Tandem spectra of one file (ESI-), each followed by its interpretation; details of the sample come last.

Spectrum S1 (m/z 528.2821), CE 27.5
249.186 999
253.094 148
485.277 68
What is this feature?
Candidate ion formulas, none certain: C26H42NO10-, score 0.88. Under C26H42NO10-: fragments: 485.277 C25H41O9-, 253.094 C9H17O8-, 249.186 C16H25O2-. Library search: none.

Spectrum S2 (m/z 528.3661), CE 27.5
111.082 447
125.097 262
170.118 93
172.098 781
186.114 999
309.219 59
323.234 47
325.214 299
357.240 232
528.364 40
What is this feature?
By mass alone: 172.098 C8H14NO3-, 125.097 C8H13O-, 111.082 C7H11O-. Candidate ion formulas, none certain: C27H50N3O7-, score 0.11. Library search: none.

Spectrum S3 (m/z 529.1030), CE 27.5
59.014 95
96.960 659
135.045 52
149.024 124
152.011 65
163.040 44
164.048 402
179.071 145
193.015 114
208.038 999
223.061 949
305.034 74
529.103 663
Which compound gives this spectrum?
Tentative composition C22H25O13S-. Estimated probability 0.60.
Peak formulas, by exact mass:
  m/z 59.014 C2H3O2-
  m/z 96.960 HO4S-
  m/z 135.045 C8H7O2-
  m/z 149.024 C8H5O3-
  m/z 163.040 C9H7O3-
  m/z 164.048 C9H8O3-•
  m/z 179.071 C10H11O3-
  m/z 193.015 C9H5O5-
  m/z 208.038 C10H8O5-•
  m/z 223.061 C11H11O5-
  m/z 305.034 C11H13O8S-
  m/z 529.103 precursor

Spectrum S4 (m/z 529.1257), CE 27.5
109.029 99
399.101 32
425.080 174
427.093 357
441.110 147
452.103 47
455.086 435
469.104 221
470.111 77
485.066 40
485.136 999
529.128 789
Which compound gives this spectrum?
Precursor loses CO2 to 485.136, C2H4O2 to 469.104. By mass alone: 109.029 C6H5O2-. Formula: undetermined. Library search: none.

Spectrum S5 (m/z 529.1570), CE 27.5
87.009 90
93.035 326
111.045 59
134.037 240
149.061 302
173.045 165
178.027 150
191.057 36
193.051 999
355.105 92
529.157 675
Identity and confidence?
Tentatively COc1cc(C=CC(=O)OC2CC(O)(C(=O)O)CC(O)C2O)ccc1OC1OC(CO)C(O)C(O)C1O or a related isomer (C23H30O14, [M-H]-). Estimated probability 0.53.
Peak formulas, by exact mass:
  m/z 87.009 C3H3O3-
  m/z 93.035 C6H5O-
  m/z 111.045 C6H7O2-
  m/z 134.037 C8H6O2-•
  m/z 149.061 C9H9O2-
  m/z 173.045 C7H9O5-
  m/z 178.027 C9H6O4-•
  m/z 193.051 C10H9O4-
  m/z 355.105 C16H19O9-
  m/z 529.157 precursor
Chance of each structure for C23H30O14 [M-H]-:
  19% COc1cc(C=CC(=O)OC2CC(O)(C(=O)O)CC(O)C2O)ccc1OC1OC(CO)C(O)C(O)C1O
  3% COc1cc(C=CC(=O)OC2C(O)CC(O)(C(=O)O)CC2O)ccc1OC1OC(CO)C(O)C(O)C1O (in silico)
  78% other

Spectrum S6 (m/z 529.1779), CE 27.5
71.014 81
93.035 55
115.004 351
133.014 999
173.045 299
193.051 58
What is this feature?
Candidate ion formulas, none certain: C20H33O16-, score 0.83; C33H25N2O5-, score 0.09. Under C20H33O16-: main product ions: 193.051 C10H9O4-, 173.045 C7H9O5-, 133.014 C4H5O5-, 115.004 C4H3O4-, 93.035 C6H5O-, 71.014 C3H3O2-. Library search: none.

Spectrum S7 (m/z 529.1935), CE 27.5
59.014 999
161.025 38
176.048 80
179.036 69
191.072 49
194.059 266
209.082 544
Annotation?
Tentative composition C24H33O13-. Estimated probability 0.71.
Peak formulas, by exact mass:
  m/z 59.014 C2H3O2-
  m/z 179.036 C9H7O4-
  m/z 191.072 C11H11O3-
  m/z 194.059 C10H10O4-•
  m/z 209.082 C11H13O4-

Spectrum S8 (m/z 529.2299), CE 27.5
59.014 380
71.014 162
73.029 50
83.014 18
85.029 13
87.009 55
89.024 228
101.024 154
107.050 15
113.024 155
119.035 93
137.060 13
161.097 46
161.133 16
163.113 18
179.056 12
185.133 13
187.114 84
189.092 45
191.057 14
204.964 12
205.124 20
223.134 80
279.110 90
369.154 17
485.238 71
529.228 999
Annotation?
Ion C25H37O12-, likely [M-H]- of C25H38O12; structure open. Estimated probability 0.75.
Peak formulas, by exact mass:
  m/z 59.014 C2H3O2-
  m/z 71.014 C3H3O2-
  m/z 73.029 C3H5O2-
  m/z 83.014 C4H3O2-
  m/z 87.009 C3H3O3-
  m/z 89.024 C3H5O3-
  m/z 101.024 C4H5O3-
  m/z 113.024 C5H5O3-
  m/z 119.035 C4H7O4-
  m/z 161.097 C11H13O-
  m/z 161.133 C12H17-
  m/z 163.113 C11H15O-
  m/z 187.114 C13H15O-
  m/z 189.092 C12H13O2-
  m/z 205.124 C13H17O2-
  m/z 223.134 C13H19O3-
  m/z 279.110 C11H19O8-
  m/z 485.238 C24H37O10- (loss of CO2)
  m/z 529.228 precursor

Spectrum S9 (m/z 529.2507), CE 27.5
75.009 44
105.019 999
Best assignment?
Candidate ion formulas, none certain: C22H41O14-, score 0.89. Under C22H41O14-: fragment formulas: 105.019 C3H5O4-, 75.009 C2H3O3-. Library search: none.

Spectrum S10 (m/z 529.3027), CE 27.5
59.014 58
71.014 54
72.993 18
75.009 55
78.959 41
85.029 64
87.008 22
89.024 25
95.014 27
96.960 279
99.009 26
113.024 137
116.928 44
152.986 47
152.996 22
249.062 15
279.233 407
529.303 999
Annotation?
Tentatively CCCCCC=CCC=CCCCCCCCC(=O)OCC(O)COC1OC(C(=O)O)C(O)C(O)C1O or a related isomer (C27H46O10, [M-H]-). Estimated probability 0.50.
Peak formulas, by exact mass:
  m/z 59.014 C2H3O2-
  m/z 71.014 C3H3O2-
  m/z 72.993 C2HO3-
  m/z 75.009 C2H3O3-
  m/z 85.029 C4H5O2-
  m/z 87.008 C3H3O3-
  m/z 89.024 C3H5O3-
  m/z 95.014 C5H3O2-
  m/z 99.009 C4H3O3-
  m/z 113.024 C5H5O3-
  m/z 279.233 C18H31O2-
  m/z 529.303 precursor
Chance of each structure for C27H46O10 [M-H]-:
  37% CCCCCC=CCC=CCCCCCCCC(=O)OCC(O)COC1OC(C(=O)O)C(O)C(O)C1O
  63% other

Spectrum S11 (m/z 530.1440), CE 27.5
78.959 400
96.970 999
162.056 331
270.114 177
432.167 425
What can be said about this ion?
Precursor loses H3PO4 to 432.167. Candidate ion formulas, none certain: C22H29NO12P-, score 0.48. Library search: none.

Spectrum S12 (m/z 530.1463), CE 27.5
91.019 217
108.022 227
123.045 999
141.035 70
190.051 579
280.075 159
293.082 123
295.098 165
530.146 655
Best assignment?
Candidate ion formulas, none certain: C29H24NO9-, score 0.77. Under C29H24NO9-: assigned ions: 295.098 C18H15O4-, 293.082 C18H13O4-, 190.051 C10H8NO3-, 123.045 C7H7O2-. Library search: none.

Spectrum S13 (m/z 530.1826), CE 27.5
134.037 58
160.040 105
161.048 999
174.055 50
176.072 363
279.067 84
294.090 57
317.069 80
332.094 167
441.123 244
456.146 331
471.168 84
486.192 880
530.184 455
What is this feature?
Precursor loses CO2 to 486.192. Candidate ion formulas, none certain: C30H28NO8-, score 0.78. Under C30H28NO8-: fragments: 486.192 C29H28NO6-, 456.146 C27H22NO6-, 332.094 C20H14NO4-, 279.067 C17H11O4-, 176.072 C10H10NO2-, 174.055 C10H8NO2-, 160.040 C9H6NO2-. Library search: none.

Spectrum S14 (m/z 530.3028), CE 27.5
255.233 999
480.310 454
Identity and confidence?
Probably LPC 16:0, C24H50NO7P, as [M+Cl]-. Estimated probability 0.83.
Peak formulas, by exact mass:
  m/z 255.233 C16H31O2-

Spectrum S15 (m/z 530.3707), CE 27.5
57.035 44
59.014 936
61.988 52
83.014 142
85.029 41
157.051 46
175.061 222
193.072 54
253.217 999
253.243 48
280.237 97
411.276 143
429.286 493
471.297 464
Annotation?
Precursor loses C3H9N to 471.297. Candidate ion formulas, none certain: C28H52NO8-, score 0.85. Under C28H52NO8-: main product ions: 471.297 C25H43O8-, 429.286 C23H41O7-, 411.276 C23H39O6-, 253.217 C16H29O2-, 193.072 C7H13O6-, 175.061 C7H11O5-, 157.051 C7H9O4-, 85.029 C4H5O2-, 83.014 C4H3O2-, 59.014 C2H3O2-, 57.035 C3H5O-. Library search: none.

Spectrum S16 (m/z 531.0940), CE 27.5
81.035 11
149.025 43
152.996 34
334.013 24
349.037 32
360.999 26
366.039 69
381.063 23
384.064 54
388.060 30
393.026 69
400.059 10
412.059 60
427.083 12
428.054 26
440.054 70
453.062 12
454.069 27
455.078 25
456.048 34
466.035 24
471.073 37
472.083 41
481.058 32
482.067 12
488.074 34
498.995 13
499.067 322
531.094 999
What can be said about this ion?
Tentative composition C28H19O11-. Estimated probability 0.60.
Peak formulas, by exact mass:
  m/z 149.025 C8H5O3-
  m/z 366.039 C19H10O8-•
  m/z 381.063 C20H13O8-
  m/z 384.064 C23H12O6-•
  m/z 455.078 C26H15O8- (loss of C2H4O3)
  m/z 471.073 C26H15O9- (loss of C2H4O2)
  m/z 488.074 C26H16O10-•
  m/z 499.067 C27H15O10- (loss of CH4O)
  m/z 531.094 precursor

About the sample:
Organism listed for the study: Coptis chinensis
Instrument: Q Exactive
Data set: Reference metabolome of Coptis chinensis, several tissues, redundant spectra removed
